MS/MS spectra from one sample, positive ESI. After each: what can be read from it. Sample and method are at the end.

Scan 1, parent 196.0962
55.054 ... 100.0 "C4H7+ loss of C6H7NO3", 96.043 ... 72.0 "C5H6NO+ loss of C5H8O2", 59.048 ... 38.4 "C3H7O+ loss of C7H7NO2", 45.033 ... 21.7 "C2H5O+ loss of C8H9NO2", 43.017 ... 20.9 "C2H3O+ loss of C8H11NO2", 67.040 ... 15.6, 41.037 ... 14.6 "C3H5+ loss of C7H9NO3", 78.033 ... 12.8 "C5H4N+ loss of C5H10O3", 53.037 ... 10.4 "C4H5+ loss of C6H9NO3", 68.049 ... 9.7 "C4H6N+ loss of C6H8O3", 110.058 ... 8.4, 65.038 ... 7.4 "C5H5+ loss of C5H9NO3", 56.964 ... 6.8, 79.018 ... 6.7 "C5H3O+ loss of C5H11NO2", 55.017 ... 6.4 "C3H3O+ loss of C7H11NO2", 44.997 ... 5.7 "CHO2+ loss of C9H13NO", 107.033 ... 5.6, 126.947 ... 5.3, 107.073 ... 5.2, 68.941 ... 5.0, 132.903 ... 4.9, 54.033 ... 4.7 "C3H4N+ loss of C7H10O3", 116.048 ... 4.5 "C8H6N+ loss of C2H8O3", 81.034 ... 4.4 "C5H5O+ loss of C5H9NO2", 96.959 ... 4.3
Best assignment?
C10H14NO3+; most likely C10H13NO3 as [M+H]+. No structure assigned. Eluted at 0.5 min.

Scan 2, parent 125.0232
79.017 ... 100.0 "C5H3O+ loss of CH2O2", 51.023 ... 78.6 "C4H3+ loss of C2H2O3", 69.034 ... 52.9 "C4H5O+ loss of C2O2", 55.933 ... 42.1, 83.014 ... 18.8 "C4H3O2+ loss of C2H2O", 59.021 ... 16.9, 41.037 ... 16.5 "C3H5+ loss of C3O3", 107.059 ... 16.0, 125.021 ... 12.8 "C6H5O3+ precursor", 56.049 ... 10.1, 43.053 ... 9.9, 53.037 ... 9.1 "C4H5+ loss of C2O3", 97.030 ... 9.1 "C5H5O2+ loss of CO", 42.983 ... 8.2, 72.935 ... 8.2, 67.007 ... 5.9, 44.996 ... 5.8 "CHO2+ loss of C5H4O", 97.077 ... 5.5, 81.034 ... 4.6 "C5H5O+ loss of CO2", 96.042 ... 4.6
Annotation?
C6H5O3+; most likely C6H4O3 as [M+H]+. No structure assigned. Eluted at 0.5 min.
Candidates for C6H4O3 [M+H]+, with the chance of each: 2-oxopyran-4-carbaldehyde, O=Cc1ccoc(=O)c1 (0.11); oxepine-2,7-dione, O=c1ccccc(=O)o1 (0.06); 1H-furo[3,4-c]furan-3-one, O=C1OCc2cocc21 (0.04); 2,5-Furandicarboxaldehyde, O=Cc1ccc(C=O)o1 (0.04); none of these (0.75)

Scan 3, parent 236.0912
236.091 ... 100.0 "C12H14NO4+ precursor", 218.080 ... 78.6 "C12H12NO3+ loss of H2O", 200.070 ... 25.6 "C12H10NO2+ loss of 2 H2O", 70.062 ... 6.5, 139.038 ... 6.2 "C7H7O3+ loss of C5H7NO", 192.111 ... 6.1, 122.058 ... 5.0, 144.080 ... 4.3 "C10H10N+ loss of C2H4O4", 177.999 ... 4.2, 194.933 ... 3.7, 155.006 ... 3.6, 148.084 ... 3.5, 227.091 ... 3.4, 125.023 ... 3.2 "C6H5O3+ loss of C6H9NO"
Identity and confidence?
C12H14NO4+; most likely C12H13NO4 as [M+H]+. No structure assigned. Eluted at 0.5 min.

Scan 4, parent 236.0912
144.079 ... 100.0, 143.072 ... 94.5, 122.058 ... 54.1, 129.055 ... 42.3 "C6H9O3+ loss of C6H5NO", 56.049 ... 39.6 "C3H6N+ loss of C9H8O4", 68.012 ... 37.7 "C3H2NO+ loss of C9H12O3", 133.050 ... 35.1 "C5H9O4+ loss of C7H5N", 130.063 ... 29.2, 91.053 ... 28.4 "C7H7+ loss of C5H7NO4", 175.061 ... 28.3, 147.067 ... 28.3, 146.058 ... 26.9 "C9H8NO+ loss of C3H6O3", 92.049 ... 26.7 "C6H6N+ loss of C6H8O4", 44.012 ... 25.2 "CH2NO+ loss of C11H12O3", 174.088 ... 24.5, 136.021 ... 24.0, 161.081 ... 23.5, 150.055 ... 22.0 "C8H8NO2+ loss of C4H6O2", 86.095 ... 20.1, 154.069 ... 18.5, 56.942 ... 17.5, 106.027 ... 17.4 "C6H4NO+ loss of C6H10O3", 104.048 ... 17.1 "C7H6N+ loss of C5H8O4", 55.018 ... 16.6 "C3H3O+ loss of C9H11NO3", 178.082 ... 16.5, 70.063 ... 16.0, 81.056 ... 15.8, 115.055 ... 14.8 "C9H7+ loss of C3H7NO4"
What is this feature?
C12H14NO4+; most likely C12H13NO4 as [M+H]+. No structure assigned. Eluted at 0.5 min.
Candidates for C12H13NO4 [M+H]+, with the chance of each: CCC1(O)C(=O)OCc2c1cc1n(c2=O)CC1 (in silico) (0.10); CCC1(O)C(=O)OCc2c1c(C)c1n(c2=O)C1 (0.03); none of these (0.87)

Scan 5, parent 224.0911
132.080 ... 100.0 "C9H10N+ loss of C2H4O4", 178.085 ... 43.3 "C10H12NO2+ loss of CH2O2", 178.070 ... 37.1, 103.052 ... 28.0 "C8H7+ loss of C3H7NO4", 206.081 ... 13.7 "C11H12NO3+ loss of H2O", 137.963 ... 12.8, 142.939 ... 11.7, 68.981 ... 11.1, 81.031 ... 10.4, 124.020 ... 8.4, 108.044 ... 7.8 "C6H6NO+ loss of C5H8O3", 82.013 ... 7.6, 105.068 ... 7.5 "C8H9+ loss of C3H5NO4", 176.068 ... 7.3 "C10H10NO2+ loss of CH4O2", 120.042 ... 7.2, 123.068 ... 7.1, 150.910 ... 7.0, 148.037 ... 6.7 "C8H6NO2+ loss of C3H8O2", 148.075 ... 6.6 "C9H10NO+ loss of C2H4O3", 206.117 ... 6.5, 133.010 ... 6.2, 177.986 ... 5.9, 141.933 ... 5.5, 136.990 ... 5.4, 136.929 ... 5.3, 98.006 ... 4.8, 124.094 ... 4.8, 163.077 ... 4.6
What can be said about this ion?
C11H14NO4+; most likely C11H13NO4 as [M+H]+. No structure assigned. Eluted at 0.5 min.

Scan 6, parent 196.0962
96.044 ... 100.0 "C5H6NO+ loss of C5H8O2", 41.038 ... 67.2 "C3H5+ loss of C7H9NO3", 59.048 ... 52.7 "C3H7O+ loss of C7H7NO2", 43.017 ... 39.4 "C2H3O+ loss of C8H11NO2", 55.054 ... 36.4 "C4H7+ loss of C6H7NO3", 110.058 ... 27.5 "C6H8NO+ loss of C4H6O2", 68.050 ... 19.4 "C4H6N+ loss of C6H8O3", 45.033 ... 19.2 "C2H5O+ loss of C8H9NO2", 82.065 ... 17.1 "C5H8N+ loss of C5H6O3", 84.959 ... 15.7, 65.038 ... 15.0 "C5H5+ loss of C5H9NO3", 136.077 ... 13.9 "C8H10NO+ loss of C2H4O2", 67.935 ... 13.5, 132.080 ... 11.3 "C9H10N+ loss of CH2O2 + H2O", 77.037 ... 10.4 "C6H5+ loss of C4H9NO3", 97.968 ... 9.3, 65.964 ... 8.3, 120.080 ... 7.7 "C8H10N+ loss of C2H4O3", 78.032 ... 7.2 "C5H4N+ loss of C5H10O3", 53.038 ... 6.1 "C4H5+ loss of C6H9NO3", 64.968 ... 6.0, 108.082 ... 5.7 "C7H10N+ loss of C3H4O3", 100.073 ... 5.3, 110.025 ... 5.2 "C5H4NO2+ loss of C5H10O", 94.979 ... 4.9, 96.080 ... 4.4 "C6H10N+ loss of C4H4O3", 56.964 ... 4.0
Identity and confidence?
C10H14NO3+; most likely C10H13NO3 as [M+H]+. No structure assigned. Eluted at 0.5 min.

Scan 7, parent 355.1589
84.044 ... 100.0 "C4H6NO+", 70.065 ... 77.2 "C4H8N+", 116.069 ... 43.9 "C5H10NO2+", 129.065 ... 21.6 "C5H9N2O2+", 97.027 ... 8.7 "C5H5O2+", 56.049 ... 7.9 "C3H6N+", 164.015 ... 7.1, 177.065 ... 5.5 "C9H9N2O2+ loss of C6H14N2O4", 41.037 ... 4.7 "C3H5+", 171.078 ... 4.3 "C7H11N2O3+ loss of C8H12N2O3"
Best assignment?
Best ion formula, uncertain: C15H23N4O6+. Eluted at 0.5 min.
Candidates for C15H22N4O6 [M+H]+, with the chance of each: Pglu-glu-pro-amide, NC(=O)C1CCCN1C(=O)C(CCC(=O)O)NC(=O)C1CCC(=O)N1 (0.32); none of these (0.68)

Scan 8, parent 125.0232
79.018 ... 100.0 "C5H3O+ loss of CH2O2", 125.022 ... 95.1 "C6H5O3+ precursor", 97.028 ... 59.4 "C5H5O2+ loss of CO", 69.033 ... 38.4 "C4H5O+ loss of C2O2", 95.013 ... 30.9 "C5H3O2+ loss of CH2O", 68.981 ... 29.5, 106.957 ... 24.2, 56.963 ... 22.7, 84.960 ... 17.2, 55.054 ... 15.1, 55.934 ... 14.8, 98.059 ... 13.7, 110.054 ... 11.6, 81.018 ... 11.4, 97.065 ... 9.5, 84.011 ... 8.0, 96.962 ... 6.8, 97.075 ... 6.5, 121.993 ... 5.9
Best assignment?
C6H5O3+; most likely C6H4O3 as [M+H]+. No structure assigned. Eluted at 0.5 min.

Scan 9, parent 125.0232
51.023 ... 100.0 "C4H3+ loss of C2H2O3", 55.934 ... 71.5, 79.017 ... 63.4 "C5H3O+ loss of CH2O2", 56.049 ... 35.7, 69.033 ... 31.2 "C4H5O+ loss of C2O2", 68.964 ... 21.7, 97.075 ... 19.7, 41.037 ... 17.0 "C3H5+ loss of C3O3", 119.929 ... 11.7, 57.932 ... 11.2, 68.935 ... 10.3, 64.977 ... 9.4, 82.066 ... 8.9, 69.044 ... 8.1, 82.014 ... 7.8, 42.033 ... 7.7, 95.012 ... 7.1 "C5H3O2+ loss of CH2O", 40.968 ... 6.1, 52.066 ... 5.2
Identity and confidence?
The ion is C6H5O3+. This scan alone may not settle the call. Eluted at 0.5 min.
Candidates, with the chance of each: oxepine-2,7-dione, O=c1ccccc(=O)o1 as [M+H]+ (0.33); 1H-furo[3,4-c]furan-3-one, O=C1OCc2cocc21 as [M+H]+ (0.07); 2-oxopyran-4-carbaldehyde, O=Cc1ccoc(=O)c1 as [M+H]+ (0.05); pyrylium-2-carboxylic acid, O=C(O)c1cccc[o+]1 as [M]+ (0.05); none of these (0.50)

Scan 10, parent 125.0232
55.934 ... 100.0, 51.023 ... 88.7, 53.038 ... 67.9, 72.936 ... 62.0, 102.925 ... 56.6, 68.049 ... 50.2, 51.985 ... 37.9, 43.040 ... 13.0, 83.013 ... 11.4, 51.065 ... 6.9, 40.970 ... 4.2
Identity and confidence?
C6H5O3+; most likely C6H4O3 as [M+H]+. No structure assigned. Some main peaks are unassigned, so the spectrum may be mixed. Eluted at 0.6 min.

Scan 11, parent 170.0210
79.989 ... 100.0, 106.004 ... 28.7, 42.032 ... 22.9 "C2H4N+ loss of CH5O5P", 43.040 ... 11.4, 71.049 ... 8.7, 78.994 ... 8.1, 95.011 ... 7.1, 41.037 ... 4.7 "C3H5+ loss of H4NO5P", 56.966 ... 4.5, 65.038 ... 4.2, 68.964 ... 4.1
What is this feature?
C3H9NO5P+; most likely C3H8NO5P as [M+H]+. No structure assigned. This scan alone may not settle the call. Eluted at 0.6 min.
Candidates for C3H8NO5P [M+H]+, with the chance of each: 2-amino-3-phosphonopropionic acid, NC(CP(=O)(O)O)C(=O)O (0.24); Glyphosate, O=C(O)CNCP(=O)(O)O (0.06); none of these (0.70)

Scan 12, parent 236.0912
236.092 ... 100.0 "C12H14NO4+ precursor", 218.080 ... 37.3 "C12H12NO3+ loss of H2O", 200.070 ... 20.9 "C12H10NO2+ loss of 2 H2O", 108.044 ... 11.1 "C6H6NO+ loss of C6H8O3", 129.101 ... 8.6, 177.953 ... 7.9, 74.004 ... 7.4, 230.096 ... 4.9, 207.965 ... 4.9, 91.055 ... 4.8 "C7H7+ loss of C5H7NO4", 150.050 ... 4.5, 114.057 ... 4.3 "C5H8NO2+ loss of C7H6O2", 190.095 ... 4.2, 107.051 ... 4.2, 146.093 ... 4.1, 158.058 ... 3.9 "C10H8NO+ loss of C2H6O3", 209.089 ... 3.6, 152.900 ... 2.9, 97.037 ... 2.7, 73.010 ... 2.4
Which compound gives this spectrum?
Best ion formula, uncertain: C12H14NO4+. Eluted at 0.6 min.

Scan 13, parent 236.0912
188.069 ... 100.0 "C11H10NO2+ loss of CH4O2", 144.078 ... 99.6, 127.052 ... 98.5 "C10H7+ loss of C2H7NO4", 172.074 ... 86.6 "C11H10NO+ loss of CH2O2 + H2O", 118.066 ... 79.9 "C8H8N+ loss of C4H6O4", 148.041 ... 64.6, 117.055 ... 63.1 "C5H9O3+ loss of C7H5NO", 128.961 ... 61.2, 78.033 ... 58.3 "C5H4N+ loss of C7H10O4", 157.051 ... 56.6, 119.070 ... 54.7, 69.033 ... 50.3 "C4H5O+ loss of C8H9NO3", 120.054 ... 46.9, 70.065 ... 45.9 "C4H8N+ loss of C8H6O4", 161.080 ... 44.5, 55.934 ... 42.0, 52.030 ... 41.1, 94.027 ... 41.1 "C5H4NO+ loss of C7H10O3", 96.078 ... 40.7, 89.035 ... 38.8, 133.051 ... 37.9 "C5H9O4+ loss of C7H5N", 149.106 ... 36.9, 136.110 ... 36.3 "C9H14N+ loss of C3O4", 68.026 ... 35.3, 77.038 ... 35.0 "C6H5+ loss of C6H9NO4", 158.097 ... 33.1 "C11H12N+ loss of CH2O4", 148.073 ... 32.7, 186.052 ... 31.5
What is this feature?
C12H14NO4+; most likely C12H13NO4 as [M+H]+. No structure assigned. Eluted at 0.6 min.

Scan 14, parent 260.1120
67.054 ... 100.0 "C5H7+ loss of C6H11NO6", 69.033 ... 74.6 "C4H5O+ loss of C7H13NO5", 112.039 ... 60.5 "C5H6NO2+ loss of C6H12O4", 41.037 ... 47.1 "C3H5+", 83.048 ... 30.0 "C5H7O+ loss of C6H11NO5", 71.049 ... 24.5 "C4H7O+ loss of C7H11NO5", 43.053 ... 24.0 "C3H7+", 67.040 ... 21.4, 68.047 ... 20.2 "C4H6N+ loss of C7H12O6", 57.070 ... 20.2 "C4H9+", 103.052 ... 17.2, 65.038 ... 17.1 "C5H5+ loss of C6H13NO6", 43.017 ... 16.6 "C2H3O+", 70.066 ... 16.3 "C4H8N+ loss of C7H10O6", 100.074 ... 16.3 "C5H10NO+ loss of C6H8O5", 115.057 ... 12.2, 74.952 ... 11.5, 95.050 ... 11.3 "C6H7O+ loss of C5H11NO5", 76.933 ... 11.3, 115.014 ... 10.6, 56.942 ... 8.6, 97.942 ... 8.6, 170.058 ... 8.2, 55.054 ... 7.0 "C4H7+", 101.023 ... 6.5 "C4H5O3+ loss of C7H13NO3", 44.997 ... 6.3 "CHO2+", 96.046 ... 6.0 "C5H6NO+ loss of C6H12O5", 130.063 ... 5.2
What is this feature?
Best ion formula, uncertain: C11H18NO6+. Eluted at 0.6 min.

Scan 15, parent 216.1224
114.054 ... 100.0 "C5H8NO2+ loss of C5H10O2", 84.044 ... 95.8 "C4H6NO+ loss of C6H12O3", 142.049 ... 36.2 "C6H8NO3+ loss of C4H10O", 130.049 ... 30.4 "C5H8NO3+ loss of C5H10O", 69.070 ... 28.8 "C5H9+ loss of C5H9NO4", 198.064 ... 24.0, 68.049 ... 15.5 "C4H6N+ loss of C6H12O4", 96.043 ... 13.7 "C5H6NO+ loss of C5H12O3", 146.034 ... 5.6, 118.040 ... 4.3, 143.088 ... 4.1, 99.043 ... 4.0 "C5H7O2+ loss of C5H11NO2"
Which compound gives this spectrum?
[M+H]+ of C10H17NO4; best candidate, uncertain: CC(C)(O)CCN1C(=O)CCC1C(=O)O. Class: Carboxylic acids and derivatives. Eluted at 0.6 min.
Candidates for C10H17NO4 [M+H]+, with the chance of each: CC(C)(O)CCN1C(=O)CCC1C(=O)O (0.66); COCC(C)CN1C(=O)CCC1C(=O)O (0.03); none of these (0.31)

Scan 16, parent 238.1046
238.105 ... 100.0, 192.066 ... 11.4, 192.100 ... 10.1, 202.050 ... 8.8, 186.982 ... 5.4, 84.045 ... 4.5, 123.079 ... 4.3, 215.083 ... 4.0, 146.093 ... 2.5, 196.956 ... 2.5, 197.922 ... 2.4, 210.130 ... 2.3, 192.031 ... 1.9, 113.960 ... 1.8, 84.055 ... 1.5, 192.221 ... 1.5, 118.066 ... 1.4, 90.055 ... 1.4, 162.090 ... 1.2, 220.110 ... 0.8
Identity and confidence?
The ion is C10H17NNaO4+. Another ion of the same compound would help confirm this. Eluted at 0.6 min.

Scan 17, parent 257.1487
100.075 ... 100.0 "C5H10NO+ loss of C7H11NO3", 110.096 ... 77.4 "C7H12N+ loss of C5H9NO4", 229.050 ... 67.6, 173.059 ... 44.9, 229.153 ... 32.5 "C11H21N2O3+ loss of CO", 201.051 ... 30.6, 82.064 ... 28.2 "C5H8N+ loss of C7H13NO4", 145.065 ... 22.4 "C10H9O+ loss of C2H12N2O3", 144.066 ... 21.3 "C6H10NO3+ loss of C6H11NO", 117.066 ... 21.0 "C4H9N2O2+ loss of C8H12O2", 86.096 ... 20.8 "C5H12N+ loss of C7H9NO4", 128.109 ... 20.1, 98.970 ... 19.8, 130.050 ... 19.1 "C5H8NO3+ loss of C7H13NO", 98.059 ... 18.7 "C5H8NO+ loss of C7H13NO3", 213.087 ... 18.1 "C9H13N2O4+ loss of C3H8", 84.044 ... 17.1 "C4H6NO+ loss of C8H15NO3", 126.115 ... 17.0, 138.959 ... 16.7, 230.018 ... 16.5, 175.070 ... 14.9 "C6H11N2O4+ loss of C6H10", 60.043 ... 14.8 "C2H6NO+ loss of C10H15NO3", 123.053 ... 14.3, 101.006 ... 11.9, 170.994 ... 11.8, 58.064 ... 11.8 "C3H8N+ loss of C9H13NO4", 97.010 ... 11.8, 91.055 ... 10.8 "C7H7+ loss of C5H14N2O4"
What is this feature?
C12H21N2O4+; most likely C12H20N2O4 as [M+H]+. No structure assigned. This scan alone may not settle the call. Eluted at 0.6 min.

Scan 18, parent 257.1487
56.049 ... 100.0 "C3H6N+", 69.045 ... 53.3 "C3H5N2+ loss of C9H16O4", 82.065 ... 51.2 "C5H8N+ loss of C7H13NO4", 91.054 ... 42.9 "C7H7+ loss of C5H14N2O4", 72.081 ... 42.3 "C4H10N+ loss of C8H11NO4", 117.069 ... 41.4 "C9H9+ loss of C3H12N2O4", 44.048 ... 36.4 "C2H6N+", 77.038 ... 34.4 "C6H5+ loss of C6H16N2O4", 67.054 ... 34.2 "C5H7+ loss of C7H14N2O4", 105.033 ... 32.6 "C7H5O+ loss of C5H16N2O3", 111.091 ... 25.1 "C6H11N2+ loss of C6H10O4", 57.033 ... 24.1 "C3H5O+", 209.053 ... 23.9, 173.057 ... 22.9 "C6H9N2O4+ loss of C6H12", 54.033 ... 21.0 "C3H4N+", 95.059 ... 20.1 "C5H7N2+ loss of C7H14O4", 146.988 ... 19.6, 100.074 ... 18.2 "C5H10NO+ loss of C7H11NO3", 161.022 ... 17.9, 115.053 ... 16.4 "C9H7+ loss of C3H14N2O4", 58.064 ... 15.4 "C3H8N+ loss of C9H13NO4", 69.069 ... 14.7 "C5H9+ loss of C7H12N2O4", 84.043 ... 11.6 "C4H6NO+ loss of C8H15NO3", 72.043 ... 10.7 "C3H6NO+ loss of C9H15NO3", 55.054 ... 10.4 "C4H7+", 85.027 ... 9.8 "C4H5O2+ loss of C8H16N2O2", 120.042 ... 9.6, 80.048 ... 9.3 "C5H6N+ loss of C7H15NO4"
Which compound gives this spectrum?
Best ion formula, uncertain: C12H21N2O4+. This scan alone may not settle the call. Eluted at 0.6 min.

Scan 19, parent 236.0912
115.053 ... 100.0 "C9H7+ loss of C3H7NO4", 146.059 ... 77.4 "C9H8NO+ loss of C3H6O3", 91.052 ... 76.8, 117.069 ... 71.3 "C9H9+ loss of C3H5NO4", 133.051 ... 67.2, 120.044 ... 51.2 "C7H6NO+ loss of C5H8O3", 130.064 ... 46.3 "C9H8N+ loss of C3H6O4", 170.058 ... 46.0, 149.082 ... 42.2, 53.037 ... 40.6 "C4H5+ loss of C8H9NO4", 108.044 ... 40.4 "C6H6NO+ loss of C6H8O3", 104.049 ... 37.1 "C7H6N+ loss of C5H8O4", 95.036 ... 37.0, 172.074 ... 36.8 "C11H10NO+ loss of CH2O2 + H2O", 142.065 ... 34.5 "C10H8N+ loss of C2H6O4", 149.057 ... 33.0, 81.034 ... 31.9 "C5H5O+ loss of C7H9NO3", 79.052 ... 31.2 "C6H7+ loss of C6H7NO4", 146.093 ... 30.2, 68.996 ... 26.3 "C3HO2+ loss of C9H13NO2", 67.026 ... 26.1, 154.060 ... 25.7, 121.051 ... 24.6, 94.027 ... 23.8 "C5H4NO+ loss of C7H10O3", 162.055 ... 21.5 "C9H8NO2+ loss of C3H6O2", 103.052 ... 21.1, 134.058 ... 20.8, 188.066 ... 20.6
Best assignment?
Best ion formula, uncertain: C12H14NO4+. Eluted at 0.6 min.

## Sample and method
Species: Penicillium atrosanguineum
MS platform: 6545 Q-TOF LC/MS
Study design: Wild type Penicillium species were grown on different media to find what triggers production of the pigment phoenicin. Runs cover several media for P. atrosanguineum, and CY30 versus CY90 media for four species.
Preparation in this study: Cultures grown 11 days at 25 C, extracted with methanol or diluted in acetonitrile, analysed by LC-MS on an Agilent 6545 Q-TOF.
Sample metadata: time: 11 days; strain: 34669; genotype: wild type; medium: MEA-OX; extract: methanol 1:1
Dataset: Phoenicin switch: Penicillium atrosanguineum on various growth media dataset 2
Keywords: Penicillium, phoenicin
